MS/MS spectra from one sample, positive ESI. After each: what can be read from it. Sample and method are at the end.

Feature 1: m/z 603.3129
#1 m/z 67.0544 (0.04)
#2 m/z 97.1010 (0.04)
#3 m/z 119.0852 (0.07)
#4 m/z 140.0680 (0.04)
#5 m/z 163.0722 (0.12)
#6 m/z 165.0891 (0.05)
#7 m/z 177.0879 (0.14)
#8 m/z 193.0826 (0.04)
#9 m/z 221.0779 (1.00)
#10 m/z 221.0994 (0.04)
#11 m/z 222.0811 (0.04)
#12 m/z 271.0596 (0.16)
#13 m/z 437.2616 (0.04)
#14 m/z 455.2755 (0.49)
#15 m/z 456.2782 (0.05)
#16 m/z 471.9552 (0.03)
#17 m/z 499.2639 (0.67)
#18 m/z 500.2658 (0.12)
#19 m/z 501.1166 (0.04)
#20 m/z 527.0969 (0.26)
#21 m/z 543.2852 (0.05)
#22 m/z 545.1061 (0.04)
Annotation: Best ion formula, uncertain: C31H48NaO10+. Elutes at 6.0 min.
Fragment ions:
  119.0852: C9H11+
  163.0722: C8H12NaO2+
  165.0891: C8H14NaO2+
  177.0879: C9H14NaO2+
  221.0779: C10H14NaO4+
  271.0596: C15H11O5+
  455.2755: C26H40NaO5+
  499.2639: C27H40NaO7+

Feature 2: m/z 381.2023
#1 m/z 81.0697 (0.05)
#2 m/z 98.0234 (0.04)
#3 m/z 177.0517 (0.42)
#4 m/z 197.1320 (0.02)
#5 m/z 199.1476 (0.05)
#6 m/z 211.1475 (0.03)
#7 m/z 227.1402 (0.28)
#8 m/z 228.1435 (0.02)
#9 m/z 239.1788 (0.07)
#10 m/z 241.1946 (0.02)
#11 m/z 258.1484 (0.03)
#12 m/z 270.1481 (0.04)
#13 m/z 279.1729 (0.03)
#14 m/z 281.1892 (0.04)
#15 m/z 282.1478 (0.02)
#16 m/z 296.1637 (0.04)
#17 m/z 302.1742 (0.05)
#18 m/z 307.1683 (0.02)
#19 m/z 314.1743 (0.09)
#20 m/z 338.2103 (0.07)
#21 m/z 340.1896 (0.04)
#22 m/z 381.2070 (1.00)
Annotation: Fragments with one fitting formula: 98.0234 C4H4NO2+, 81.0697 C6H9+. Elutes at 6.1 min.

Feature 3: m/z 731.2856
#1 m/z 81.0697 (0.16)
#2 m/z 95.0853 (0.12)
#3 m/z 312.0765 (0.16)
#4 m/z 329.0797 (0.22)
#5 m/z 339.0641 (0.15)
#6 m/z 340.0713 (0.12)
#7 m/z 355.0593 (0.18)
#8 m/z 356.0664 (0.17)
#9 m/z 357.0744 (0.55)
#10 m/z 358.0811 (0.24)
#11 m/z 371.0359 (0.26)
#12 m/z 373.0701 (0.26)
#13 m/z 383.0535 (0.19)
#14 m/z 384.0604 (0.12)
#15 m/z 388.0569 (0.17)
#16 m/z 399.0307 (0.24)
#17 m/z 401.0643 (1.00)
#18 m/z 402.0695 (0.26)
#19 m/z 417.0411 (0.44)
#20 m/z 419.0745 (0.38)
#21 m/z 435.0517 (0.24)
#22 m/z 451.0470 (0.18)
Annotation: Fragments with one fitting formula: 95.0853 C7H11+, 81.0697 C6H9+. Elutes at 6.5 min.

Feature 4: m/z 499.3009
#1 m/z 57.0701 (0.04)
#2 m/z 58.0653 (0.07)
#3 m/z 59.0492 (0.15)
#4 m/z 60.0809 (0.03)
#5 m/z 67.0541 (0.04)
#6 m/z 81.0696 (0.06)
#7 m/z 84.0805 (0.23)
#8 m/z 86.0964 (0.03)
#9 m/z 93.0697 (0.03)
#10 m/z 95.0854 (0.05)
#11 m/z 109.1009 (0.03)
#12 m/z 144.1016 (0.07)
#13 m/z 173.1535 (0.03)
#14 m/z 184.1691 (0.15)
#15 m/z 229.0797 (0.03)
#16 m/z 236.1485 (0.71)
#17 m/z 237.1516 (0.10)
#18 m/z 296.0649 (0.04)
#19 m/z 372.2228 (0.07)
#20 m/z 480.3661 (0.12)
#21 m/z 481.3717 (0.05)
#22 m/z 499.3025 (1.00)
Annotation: Fragments with one fitting formula: 144.1016 C7H14NO2+, 95.0854 C7H11+, 84.0805 C5H10N+, 81.0696 C6H9+, 67.0541 C5H7+, 59.0492 C3H7O+, 58.0653 C3H8N+. Often a marker: 84.0805 (lysine or pipecolate immonium); isomers are possible. Elutes at 6.7 min.

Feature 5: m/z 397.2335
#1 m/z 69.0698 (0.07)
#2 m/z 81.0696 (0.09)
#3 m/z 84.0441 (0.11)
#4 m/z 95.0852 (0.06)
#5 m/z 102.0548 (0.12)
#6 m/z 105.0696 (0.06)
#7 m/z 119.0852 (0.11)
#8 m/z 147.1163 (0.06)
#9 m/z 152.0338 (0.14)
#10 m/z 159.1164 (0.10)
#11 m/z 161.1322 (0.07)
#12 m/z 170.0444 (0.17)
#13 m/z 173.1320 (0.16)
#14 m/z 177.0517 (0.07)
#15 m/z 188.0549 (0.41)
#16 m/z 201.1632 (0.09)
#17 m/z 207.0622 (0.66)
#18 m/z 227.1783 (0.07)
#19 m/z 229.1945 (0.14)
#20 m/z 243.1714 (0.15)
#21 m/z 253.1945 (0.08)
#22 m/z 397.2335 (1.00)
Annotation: Ion C23H34NaO4+, likely [M+Na]+ of C23H34O4; structure open. Elutes at 6.7 min.
Fragment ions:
  69.0698: C5H9+
  81.0696: C6H9+
  95.0852: C7H11+
  105.0696: C8H9+
  119.0852: C9H11+
  147.1163: C11H15+
  159.1164: C12H15+
  161.1322: C12H17+
  173.1320: C13H17+
  177.0517: C8H10NaO3+
  201.1632: C15H21+
  207.0622: C9H12NaO4+
  227.1783: C17H23+
  229.1945: C17H25+
  243.1714: C15H24NaO+
  253.1945: C19H25+
  397.2335: precursor

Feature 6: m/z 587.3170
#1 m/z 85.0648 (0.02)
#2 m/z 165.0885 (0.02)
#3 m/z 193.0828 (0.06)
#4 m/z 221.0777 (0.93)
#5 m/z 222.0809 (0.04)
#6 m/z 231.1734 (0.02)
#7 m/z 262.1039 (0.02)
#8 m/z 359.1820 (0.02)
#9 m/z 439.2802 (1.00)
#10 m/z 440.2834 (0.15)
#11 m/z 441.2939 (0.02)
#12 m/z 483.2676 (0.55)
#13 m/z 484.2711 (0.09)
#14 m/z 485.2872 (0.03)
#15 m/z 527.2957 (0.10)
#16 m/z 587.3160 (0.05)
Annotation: Best ion formula, uncertain: C31H48NaO9+. Elutes at 6.7 min.
Fragment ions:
  193.0828: C9H14NaO3+
  221.0777: C10H14NaO4+
  439.2802: C26H40NaO4+
  527.2957: C29H44NaO7+
  587.3160: precursor

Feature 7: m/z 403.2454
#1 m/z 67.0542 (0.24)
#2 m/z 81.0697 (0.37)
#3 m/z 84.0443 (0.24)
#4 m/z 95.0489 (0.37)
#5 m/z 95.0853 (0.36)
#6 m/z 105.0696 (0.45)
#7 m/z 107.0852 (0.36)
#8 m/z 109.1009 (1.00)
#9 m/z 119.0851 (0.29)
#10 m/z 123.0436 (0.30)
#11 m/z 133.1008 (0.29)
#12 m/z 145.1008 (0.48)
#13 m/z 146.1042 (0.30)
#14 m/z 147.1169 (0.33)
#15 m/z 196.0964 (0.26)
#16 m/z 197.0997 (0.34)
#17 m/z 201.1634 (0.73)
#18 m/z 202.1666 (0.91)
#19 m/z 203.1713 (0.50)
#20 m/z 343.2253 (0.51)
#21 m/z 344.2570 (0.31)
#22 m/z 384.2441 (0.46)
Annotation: Best ion formula, uncertain: C24H35O5+. This scan alone may not settle the call. Elutes at 6.8 min.
Fragment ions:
  67.0542: C5H7+
  81.0697: C6H9+
  95.0489: C6H7O+
  95.0853: C7H11+
  105.0696: C8H9+
  107.0852: C8H11+
  109.1009: C8H13+
  119.0851: C9H11+
  123.0436: C7H7O2+
  133.1008: C10H13+
  145.1008: C11H13+
  147.1169: C11H15+
  201.1634: C15H21+
  343.2253: C22H31O3+

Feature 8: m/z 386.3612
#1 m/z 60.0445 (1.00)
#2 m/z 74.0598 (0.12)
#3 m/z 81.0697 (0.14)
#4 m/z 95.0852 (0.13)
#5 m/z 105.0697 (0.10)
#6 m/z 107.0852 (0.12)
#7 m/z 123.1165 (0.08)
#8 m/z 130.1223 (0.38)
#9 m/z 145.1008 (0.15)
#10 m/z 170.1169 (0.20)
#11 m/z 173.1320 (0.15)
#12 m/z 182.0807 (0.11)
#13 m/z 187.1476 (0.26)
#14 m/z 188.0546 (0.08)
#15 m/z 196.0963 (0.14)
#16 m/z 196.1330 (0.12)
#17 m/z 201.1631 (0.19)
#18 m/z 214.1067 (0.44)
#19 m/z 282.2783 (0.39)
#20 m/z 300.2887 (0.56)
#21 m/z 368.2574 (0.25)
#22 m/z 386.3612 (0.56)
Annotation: Ion formula C23H48NO3+; adduct and structure open. This scan alone may not settle the call. Elutes at 7.2 min.
Fragment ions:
  60.0445: C2H6NO+
  74.0598: C3H8NO+
  81.0697: C6H9+
  95.0852: C7H11+
  105.0697: C8H9+
  107.0852: C8H11+
  123.1165: C9H15+
  130.1223: C7H16NO+
  145.1008: C11H13+
  170.1169: C9H16NO2+
  173.1320: C13H17+
  187.1476: C14H19+
  201.1631: C15H21+
  282.2783: C18H36NO+
  300.2887: C18H38NO2+
  386.3612: precursor

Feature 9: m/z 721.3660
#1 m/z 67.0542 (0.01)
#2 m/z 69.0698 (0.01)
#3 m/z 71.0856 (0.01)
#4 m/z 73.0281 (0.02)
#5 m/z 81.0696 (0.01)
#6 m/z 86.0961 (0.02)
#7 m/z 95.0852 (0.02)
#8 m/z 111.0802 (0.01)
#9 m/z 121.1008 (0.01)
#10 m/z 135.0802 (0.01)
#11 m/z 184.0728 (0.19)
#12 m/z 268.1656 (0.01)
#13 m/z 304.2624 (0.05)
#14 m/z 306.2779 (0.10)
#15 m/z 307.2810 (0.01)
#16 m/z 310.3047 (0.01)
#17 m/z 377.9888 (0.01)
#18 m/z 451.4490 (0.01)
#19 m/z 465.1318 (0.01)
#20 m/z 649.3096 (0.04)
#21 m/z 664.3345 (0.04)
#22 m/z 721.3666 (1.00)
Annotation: Fragments with one fitting formula: 135.0802 C9H11O+, 121.1008 C9H13+, 111.0802 C7H11O+, 95.0852 C7H11+, 86.0961 C5H12N+, 81.0696 C6H9+, 73.0281 C3H5O2+, 71.0856 C5H11+, 69.0698 C5H9+, 67.0542 C5H7+. Elutes at 7.8 min.

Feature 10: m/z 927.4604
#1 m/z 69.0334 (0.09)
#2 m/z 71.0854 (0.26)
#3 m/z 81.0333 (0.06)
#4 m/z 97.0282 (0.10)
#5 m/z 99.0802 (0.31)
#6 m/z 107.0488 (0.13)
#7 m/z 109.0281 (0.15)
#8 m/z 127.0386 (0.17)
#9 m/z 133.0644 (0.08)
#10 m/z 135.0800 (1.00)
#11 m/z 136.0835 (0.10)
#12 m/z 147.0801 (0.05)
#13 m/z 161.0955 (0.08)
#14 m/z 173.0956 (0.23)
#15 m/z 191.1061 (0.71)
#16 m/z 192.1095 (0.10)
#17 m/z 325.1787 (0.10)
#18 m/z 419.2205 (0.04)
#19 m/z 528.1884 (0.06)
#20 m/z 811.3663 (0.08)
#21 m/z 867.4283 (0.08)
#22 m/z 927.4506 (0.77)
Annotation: Fragments with one fitting formula: 135.0800 C9H11O+, 127.0386 C6H7O3+, 109.0281 C6H5O2+, 107.0488 C7H7O+, 99.0802 C6H11O+, 97.0282 C5H5O2+, 81.0333 C5H5O+, 71.0854 C5H11+, 69.0334 C4H5O+. Elutes at 8.4 min.

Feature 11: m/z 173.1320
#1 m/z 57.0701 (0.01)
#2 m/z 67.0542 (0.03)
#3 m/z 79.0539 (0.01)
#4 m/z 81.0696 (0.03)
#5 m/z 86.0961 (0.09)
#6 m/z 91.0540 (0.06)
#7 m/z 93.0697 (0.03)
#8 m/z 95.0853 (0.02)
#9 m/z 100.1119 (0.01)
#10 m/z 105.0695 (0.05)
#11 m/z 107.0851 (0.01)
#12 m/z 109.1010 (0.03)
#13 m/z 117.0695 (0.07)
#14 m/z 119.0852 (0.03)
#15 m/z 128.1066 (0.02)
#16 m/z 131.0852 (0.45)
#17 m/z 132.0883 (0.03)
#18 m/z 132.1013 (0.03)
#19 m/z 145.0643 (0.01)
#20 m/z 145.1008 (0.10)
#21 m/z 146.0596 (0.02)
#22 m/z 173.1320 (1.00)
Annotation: Precursor loses C2H4 to 145.1008, C3H6 to 131.0852, C4H8 to 117.0695, C5H8 to 105.0695. Fragments with one fitting formula: 145.1008 C11H13+, 131.0852 C10H11+, 119.0852 C9H11+, 117.0695 C9H9+, 105.0695 C8H9+, 93.0697 C7H9+, 91.0540 C7H7+, 81.0696 C6H9+, 67.0542 C5H7+. Elutes at 8.5 min.

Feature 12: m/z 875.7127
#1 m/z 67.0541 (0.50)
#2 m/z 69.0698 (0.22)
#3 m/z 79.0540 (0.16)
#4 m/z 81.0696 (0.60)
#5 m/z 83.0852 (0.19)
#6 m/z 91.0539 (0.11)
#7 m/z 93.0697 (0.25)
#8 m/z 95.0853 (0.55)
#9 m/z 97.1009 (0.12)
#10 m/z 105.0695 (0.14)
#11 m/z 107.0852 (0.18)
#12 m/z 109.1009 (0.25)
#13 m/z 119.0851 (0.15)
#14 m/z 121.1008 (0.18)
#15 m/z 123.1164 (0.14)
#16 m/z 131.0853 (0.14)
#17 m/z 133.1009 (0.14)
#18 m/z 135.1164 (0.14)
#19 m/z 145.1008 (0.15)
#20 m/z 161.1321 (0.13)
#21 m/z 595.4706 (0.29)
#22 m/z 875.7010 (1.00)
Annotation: Fragments with one fitting formula: 161.1321 C12H17+, 145.1008 C11H13+, 135.1164 C10H15+, 133.1009 C10H13+, 131.0853 C10H11+, 123.1164 C9H15+, 121.1008 C9H13+, 119.0851 C9H11+, 109.1009 C8H13+, 107.0852 C8H11+, 105.0695 C8H9+, 97.1009 C7H13+, 95.0853 C7H11+, 93.0697 C7H9+, 91.0539 C7H7+, 83.0852 C6H11+, 81.0696 C6H9+, 79.0540 C6H7+, 69.0698 C5H9+, 67.0541 C5H7+. Often a marker: 91.0539 (benzyl or tropylium); isomers are possible. Elutes at 9.4 min.

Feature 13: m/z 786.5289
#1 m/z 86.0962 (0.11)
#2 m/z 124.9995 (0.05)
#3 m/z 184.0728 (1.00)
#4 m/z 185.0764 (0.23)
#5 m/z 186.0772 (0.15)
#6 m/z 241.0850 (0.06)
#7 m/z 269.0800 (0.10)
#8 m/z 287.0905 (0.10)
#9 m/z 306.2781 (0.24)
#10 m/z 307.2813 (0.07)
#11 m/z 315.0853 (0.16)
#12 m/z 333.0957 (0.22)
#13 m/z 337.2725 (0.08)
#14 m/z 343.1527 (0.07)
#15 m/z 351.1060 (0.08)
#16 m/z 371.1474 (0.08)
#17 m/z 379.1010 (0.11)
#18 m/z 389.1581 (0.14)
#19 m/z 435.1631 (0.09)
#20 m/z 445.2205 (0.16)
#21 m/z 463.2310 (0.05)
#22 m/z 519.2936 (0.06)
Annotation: Best ion formula, uncertain: C42H77NO10P+. This scan alone may not settle the call. Elutes at 9.8 min.
Fragment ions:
  86.0962: C5H12N+
  124.9995: C2H6O4P+
  184.0728: C5H15NO4P+
  241.0850: C15H13O3+
  269.0800: C16H13O4+
  287.0905: C16H15O5+
  306.2781: C20H36NO+
  315.0853: C17H15O6+
  333.0957: C17H17O7+
  337.2725: C21H37O3+
  343.1527: C20H23O5+
  371.1474: C21H23O6+
  389.1581: C21H25O7+
  445.2205: C21H36NO7P+•

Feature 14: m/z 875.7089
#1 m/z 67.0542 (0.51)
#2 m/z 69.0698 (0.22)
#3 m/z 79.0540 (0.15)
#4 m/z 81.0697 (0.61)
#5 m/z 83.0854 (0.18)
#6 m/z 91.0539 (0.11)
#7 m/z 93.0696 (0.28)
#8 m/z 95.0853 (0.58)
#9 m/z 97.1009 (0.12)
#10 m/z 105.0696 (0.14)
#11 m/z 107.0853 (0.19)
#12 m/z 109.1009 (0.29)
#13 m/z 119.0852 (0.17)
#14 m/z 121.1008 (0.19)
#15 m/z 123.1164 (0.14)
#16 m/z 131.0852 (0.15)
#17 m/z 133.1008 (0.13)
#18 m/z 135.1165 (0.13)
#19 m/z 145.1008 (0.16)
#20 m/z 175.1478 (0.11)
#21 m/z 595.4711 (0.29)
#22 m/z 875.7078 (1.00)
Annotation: Best ion formula, uncertain: C55H96NaO6+. This ion alone may not settle the call. Elutes at 9.8 min.
Fragment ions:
  67.0542: C5H7+
  69.0698: C5H9+
  79.0540: C6H7+
  81.0697: C6H9+
  83.0854: C6H11+
  91.0539: C7H7+
  93.0696: C7H9+
  95.0853: C7H11+
  97.1009: C7H13+
  105.0696: C8H9+
  107.0853: C8H11+
  109.1009: C8H13+
  119.0852: C9H11+
  121.1008: C9H13+
  123.1164: C9H15+
  131.0852: C10H11+
  133.1008: C10H13+
  135.1165: C10H15+
  145.1008: C11H13+
  175.1478: C13H19+
  595.4711: C39H63O4+
  875.7078: precursor

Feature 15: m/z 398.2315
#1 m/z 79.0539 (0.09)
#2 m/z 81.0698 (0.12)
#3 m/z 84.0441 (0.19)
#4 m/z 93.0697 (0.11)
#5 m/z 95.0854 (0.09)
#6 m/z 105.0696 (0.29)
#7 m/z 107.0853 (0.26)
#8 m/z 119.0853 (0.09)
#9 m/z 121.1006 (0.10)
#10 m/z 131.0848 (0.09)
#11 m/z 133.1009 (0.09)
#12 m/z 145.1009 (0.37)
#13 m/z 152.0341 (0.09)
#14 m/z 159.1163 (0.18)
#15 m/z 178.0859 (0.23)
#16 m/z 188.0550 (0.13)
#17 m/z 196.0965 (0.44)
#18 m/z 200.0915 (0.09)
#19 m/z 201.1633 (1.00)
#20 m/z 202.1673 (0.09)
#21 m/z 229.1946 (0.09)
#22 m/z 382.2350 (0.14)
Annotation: Best ion formula, uncertain: C24H32NO4+. Elutes at 10.1 min.
Fragment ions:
  79.0539: C6H7+
  81.0698: C6H9+
  84.0441: C4H6NO+
  93.0697: C7H9+
  95.0854: C7H11+
  105.0696: C8H9+
  107.0853: C8H11+
  119.0853: C9H11+
  121.1006: C9H13+
  131.0848: C10H11+
  133.1009: C10H13+
  145.1009: C11H13+
  152.0341: C7H6NO3+
  159.1163: C12H15+
  178.0859: C10H12NO2+
  196.0965: C10H14NO3+
  200.0915: C9H14NO4+
  201.1633: C15H21+
  229.1946: C17H25+
Structure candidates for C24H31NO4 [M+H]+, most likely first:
  0.16 Altercrasin E, CC=CC1C=C2C=CC3CC(C)CCC3C2(C)C(=O)C12C(=O)NC(C(C)O)C2=O
  0.16 CC=CC=CC1C=CC2CC(C)CCC2C1(C)C(=O)c1c(O)[nH]c(C(C)=O)c1O
  0.68 something else

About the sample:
Organism or sample type: Alternaria
Mass spectrometer: Q Exactive
Extract: ethyl acetate
Method: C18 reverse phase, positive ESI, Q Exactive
Material: fungal culture extract
Time: 3 weeks
Project: Chemical and Genetic Fungal Diversity
Keywords: LCMS, ALTERNARIA
Repository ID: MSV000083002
